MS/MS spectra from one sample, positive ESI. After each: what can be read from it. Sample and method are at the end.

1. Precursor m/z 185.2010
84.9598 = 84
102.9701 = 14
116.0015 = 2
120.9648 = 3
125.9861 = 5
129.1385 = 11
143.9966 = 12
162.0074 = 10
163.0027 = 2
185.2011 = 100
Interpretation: Neutral losses: C4H8 to 129.1385. No confident formula. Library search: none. RT 190 s.

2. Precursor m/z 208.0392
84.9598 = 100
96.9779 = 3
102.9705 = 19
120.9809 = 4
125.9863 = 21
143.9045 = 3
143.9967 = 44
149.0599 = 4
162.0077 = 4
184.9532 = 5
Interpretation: Reads as calcium adduct ion (CaC7H10N3O2+). RT 18 s.

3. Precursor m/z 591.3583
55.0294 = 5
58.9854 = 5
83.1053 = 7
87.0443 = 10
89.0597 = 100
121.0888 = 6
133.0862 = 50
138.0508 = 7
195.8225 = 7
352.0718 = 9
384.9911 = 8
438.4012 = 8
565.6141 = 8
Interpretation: Best ion formula, uncertain: C26H55O14+. This ion alone may not settle the call. RT 182 s.

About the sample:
Instrument: Q Exactive
This injection: run type: blank
Dataset: ONR Primary - Rat - fecal
Accession: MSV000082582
